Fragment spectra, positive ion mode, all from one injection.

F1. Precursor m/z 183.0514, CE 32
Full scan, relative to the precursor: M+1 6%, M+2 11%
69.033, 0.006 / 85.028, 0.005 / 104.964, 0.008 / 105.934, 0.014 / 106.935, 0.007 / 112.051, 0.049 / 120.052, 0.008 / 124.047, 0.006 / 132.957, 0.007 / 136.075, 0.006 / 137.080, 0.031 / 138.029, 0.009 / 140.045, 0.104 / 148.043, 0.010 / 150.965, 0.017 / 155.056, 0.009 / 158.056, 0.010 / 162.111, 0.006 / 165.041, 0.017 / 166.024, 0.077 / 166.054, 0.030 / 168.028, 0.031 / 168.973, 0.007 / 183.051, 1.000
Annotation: Tentatively 7-Methyluric acid, Cn1c(=O)[nH]c2[nH]c(=O)[nH]c(=O)c21 or a related isomer (C6H6N4O3, [M+H]+). RT = 2.8 min.
Peak formulas, by exact mass: m/z 69.033 C4H5O+; m/z 85.028 C4H5O2+ (C2H2N4O lost); m/z 112.051 C4H6N3O+ (C2HNO2 lost); m/z 140.045 C5H6N3O2+ (HNCO lost); m/z 155.056 C5H7N4O2+ (CO lost); m/z 165.041 C6H5N4O2+ (H2O lost); m/z 166.024 C6H4N3O3+ (NH3 lost); m/z 168.028 C5H4N4O3+•; m/z 183.051 C6H7N4O3+ precursor
Chance of each structure for C6H6N4O3 [M+H]+: 7-Methyluric acid, Cn1c(=O)[nH]c2[nH]c(=O)[nH]c(=O)c21: 42%; 3-methyl-4,9-dihydropurine-2,6,8-trione, CN1C(=O)NC(=O)C2=NC(=O)NC21: 13%; 5-methyl-3,7-dihydropurine-2,6,8-trione, CC12NC(=O)N=C1NC(=O)NC2=O: 7%; 9-Methyluric acid, Cn1c(=O)[nH]c2c(=O)[nH]c(=O)[nH]c21: 3%; other: 35%

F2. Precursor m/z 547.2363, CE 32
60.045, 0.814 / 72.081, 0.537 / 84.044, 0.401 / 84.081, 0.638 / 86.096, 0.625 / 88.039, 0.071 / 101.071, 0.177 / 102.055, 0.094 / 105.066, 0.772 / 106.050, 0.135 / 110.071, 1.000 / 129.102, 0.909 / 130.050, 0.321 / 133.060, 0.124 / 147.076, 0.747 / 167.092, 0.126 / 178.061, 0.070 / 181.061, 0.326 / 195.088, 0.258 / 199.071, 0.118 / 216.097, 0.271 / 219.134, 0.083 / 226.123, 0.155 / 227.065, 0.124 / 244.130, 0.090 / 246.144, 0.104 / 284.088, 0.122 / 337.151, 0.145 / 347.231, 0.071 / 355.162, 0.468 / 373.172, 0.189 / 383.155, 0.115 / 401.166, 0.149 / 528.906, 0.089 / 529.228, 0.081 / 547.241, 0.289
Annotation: Likely formula C21H34N6O11 ([M+H]+, ion C21H35N6O11+). A better scan would help confirm this. The spectrum may be mixed. RT = 2.9 min.
Peak formulas, by exact mass: m/z 60.045 C2H6NO+; m/z 72.081 C4H10N+; m/z 84.044 C4H6NO+; m/z 84.081 C5H10N+; m/z 86.096 C5H12N+; m/z 88.039 C3H6NO2+; m/z 101.071 C4H9N2O+; m/z 102.055 C4H8NO2+; m/z 105.066 C3H9N2O2+; m/z 106.050 C3H8NO3+; m/z 110.071 C5H8N3+; m/z 129.102 C6H13N2O+; m/z 130.050 C5H8NO3+; m/z 133.060 C4H9N2O3+; m/z 147.076 C5H11N2O3+; m/z 167.092 C6H15O5+; m/z 178.061 C8H8N3O2+; m/z 181.061 C8H9N2O3+; m/z 195.088 C8H11N4O2+; m/z 199.071 C8H11N2O4+; m/z 216.097 C8H14N3O4+; m/z 226.123 C15H16NO+; m/z 227.065 C7H9N5O4+•; m/z 244.130 C10H18N3O4+; m/z 246.144 C10H20N3O4+; m/z 284.088 C11H14N3O6+; m/z 337.151 C15H21N4O5+; m/z 355.162 C15H23N4O6+; m/z 373.172 C15H25N4O7+; m/z 401.166 C16H25N4O8+; m/z 547.241 C21H35N6O11+ precursor
Chance of each structure for C21H34N6O11 [M+H]+: CC(C)C(NC(=O)CNC(=O)C(CC(=O)O)NC(=O)C(N)CCC(=O)O)C(=O)NC(CCC(N)=O)C(=O)O (in silico): 11%; other: 89%

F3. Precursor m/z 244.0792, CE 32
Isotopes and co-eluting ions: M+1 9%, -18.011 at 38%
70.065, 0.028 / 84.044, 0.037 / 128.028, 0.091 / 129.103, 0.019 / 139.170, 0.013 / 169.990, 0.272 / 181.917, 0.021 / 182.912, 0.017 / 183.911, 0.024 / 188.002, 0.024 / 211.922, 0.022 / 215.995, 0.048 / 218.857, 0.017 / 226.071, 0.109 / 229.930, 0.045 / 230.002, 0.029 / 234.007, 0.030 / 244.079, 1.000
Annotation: The ion is C8H15NNaO6+. A better scan would help confirm this. RT = 2.9 min

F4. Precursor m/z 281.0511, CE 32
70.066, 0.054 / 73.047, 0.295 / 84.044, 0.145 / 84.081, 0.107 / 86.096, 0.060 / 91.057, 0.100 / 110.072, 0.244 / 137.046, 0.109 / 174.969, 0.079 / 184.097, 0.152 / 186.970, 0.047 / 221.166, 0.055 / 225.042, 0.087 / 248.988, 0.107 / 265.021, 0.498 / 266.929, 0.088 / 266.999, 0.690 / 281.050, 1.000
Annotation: Reads as siloxane background ion. The spectrum may be mixed. RT = 2.9 min

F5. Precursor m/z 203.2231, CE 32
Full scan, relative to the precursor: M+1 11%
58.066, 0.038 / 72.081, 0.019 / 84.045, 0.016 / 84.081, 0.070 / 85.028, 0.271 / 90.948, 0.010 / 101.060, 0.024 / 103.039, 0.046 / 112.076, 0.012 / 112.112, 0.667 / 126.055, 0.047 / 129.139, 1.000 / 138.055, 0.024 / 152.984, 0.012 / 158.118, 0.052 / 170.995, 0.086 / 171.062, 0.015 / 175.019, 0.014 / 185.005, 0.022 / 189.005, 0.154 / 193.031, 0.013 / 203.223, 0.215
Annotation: Best structure, with high confidence: Spermine, NCCCNCCCCNCCCN (C10H26N4, [M+H]+). RT = 2.9 min

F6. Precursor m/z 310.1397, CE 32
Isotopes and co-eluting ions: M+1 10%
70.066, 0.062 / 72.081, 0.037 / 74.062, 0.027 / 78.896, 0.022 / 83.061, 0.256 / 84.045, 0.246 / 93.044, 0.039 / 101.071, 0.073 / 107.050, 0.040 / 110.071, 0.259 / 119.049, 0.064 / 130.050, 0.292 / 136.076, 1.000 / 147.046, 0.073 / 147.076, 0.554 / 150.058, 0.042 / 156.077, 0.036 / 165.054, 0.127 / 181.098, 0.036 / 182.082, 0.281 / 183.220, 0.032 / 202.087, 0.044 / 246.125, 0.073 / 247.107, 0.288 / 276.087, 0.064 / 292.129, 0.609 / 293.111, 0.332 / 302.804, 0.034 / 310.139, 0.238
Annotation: Tentatively Gln-Tyr, NC(=O)CCC(N)C(=O)NC(Cc1ccc(O)cc1)C(=O)O or a related isomer (C14H19N3O5, [M+H]+). Class: Carboxylic acids and derivatives. RT = 2.9 min.
Peak formulas, by exact mass: m/z 70.066 C4H8N+; m/z 83.061 C4H7N2+; m/z 84.045 C4H6NO+; m/z 101.071 C4H9N2O+; m/z 110.071 C5H8N3+; m/z 119.049 C8H7O+; m/z 130.050 C5H8NO3+; m/z 136.076 C8H10NO+; m/z 147.076 C5H11N2O3+; m/z 165.054 C9H9O3+; m/z 182.082 C9H12NO3+; m/z 202.087 C12H12NO2+; m/z 246.125 C13H16N3O2+ (CH2O2 + H2O lost); m/z 247.107 C13H15N2O3+ (CH5NO2 lost); m/z 292.129 C14H18N3O4+ (H2O lost); m/z 310.139 C14H20N3O5+ precursor
Chance of each structure for C14H19N3O5 [M+H]+: Gln-Tyr, NC(=O)CCC(N)C(=O)NC(Cc1ccc(O)cc1)C(=O)O: 68%; other: 32%

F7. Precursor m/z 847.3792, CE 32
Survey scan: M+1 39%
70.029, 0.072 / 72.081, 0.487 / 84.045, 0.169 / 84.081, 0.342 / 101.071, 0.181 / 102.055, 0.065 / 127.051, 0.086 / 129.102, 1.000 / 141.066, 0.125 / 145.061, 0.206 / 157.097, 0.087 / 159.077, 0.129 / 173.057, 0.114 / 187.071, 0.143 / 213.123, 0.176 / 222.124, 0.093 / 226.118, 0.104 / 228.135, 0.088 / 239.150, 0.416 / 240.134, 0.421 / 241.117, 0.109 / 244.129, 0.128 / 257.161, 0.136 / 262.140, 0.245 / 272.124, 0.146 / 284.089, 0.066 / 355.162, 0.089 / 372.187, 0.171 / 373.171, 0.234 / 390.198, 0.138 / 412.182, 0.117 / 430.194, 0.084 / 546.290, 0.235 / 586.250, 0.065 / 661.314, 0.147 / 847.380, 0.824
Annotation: Likely formula C33H54N10O16 ([M+H]+, ion C33H55N10O16+). Class: Carboxylic acids and derivatives. RT = 2.9 min.
Peak formulas, by exact mass: m/z 70.029 C3H4NO+; m/z 72.081 C4H10N+; m/z 84.045 C4H6NO+; m/z 84.081 C5H10N+; m/z 101.071 C4H9N2O+; m/z 102.055 C4H8NO2+; m/z 127.051 C5H7N2O2+; m/z 129.102 C6H13N2O+; m/z 141.066 C6H9N2O2+; m/z 145.061 C5H9N2O3+; m/z 157.097 C7H13N2O2+; m/z 159.077 C6H11N2O3+; m/z 187.071 C7H11N2O4+; m/z 213.123 C10H17N2O3+; m/z 222.124 C11H16N3O2+; m/z 226.118 C10H16N3O3+; m/z 228.135 C10H18N3O3+; m/z 240.134 C11H18N3O3+; m/z 241.117 C9H15N5O3+•; m/z 244.129 C10H18N3O4+; m/z 257.161 C11H21N4O3+; m/z 262.140 C10H20N3O5+; m/z 272.124 C11H18N3O5+; m/z 847.380 C33H55N10O16+ precursor

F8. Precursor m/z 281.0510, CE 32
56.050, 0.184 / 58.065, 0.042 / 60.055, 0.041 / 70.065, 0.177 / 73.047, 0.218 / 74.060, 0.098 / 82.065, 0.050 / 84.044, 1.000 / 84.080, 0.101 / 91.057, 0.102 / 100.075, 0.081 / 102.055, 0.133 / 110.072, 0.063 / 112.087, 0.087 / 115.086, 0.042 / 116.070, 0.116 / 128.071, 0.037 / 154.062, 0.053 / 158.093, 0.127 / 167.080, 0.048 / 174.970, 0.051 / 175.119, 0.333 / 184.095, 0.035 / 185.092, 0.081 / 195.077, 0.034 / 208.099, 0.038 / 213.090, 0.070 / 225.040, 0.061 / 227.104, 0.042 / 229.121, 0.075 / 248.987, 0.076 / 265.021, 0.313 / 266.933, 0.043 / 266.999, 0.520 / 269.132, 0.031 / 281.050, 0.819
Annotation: Reads as siloxane background ion. A better scan would help confirm this. The spectrum may be mixed. RT = 2.9 min

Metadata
Mass spectrometer: Thermo Q Exactive HF-X Orbitrap
Preparation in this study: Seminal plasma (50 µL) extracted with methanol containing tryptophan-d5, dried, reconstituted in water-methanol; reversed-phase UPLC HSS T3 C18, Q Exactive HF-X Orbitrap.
Sample: run type: pooled QC; material: Seminal plasma; chromatography: Reversed phase; Acquity UPLC HSS T3 C18 (100 x 2.1mm, 1.8um)
Project: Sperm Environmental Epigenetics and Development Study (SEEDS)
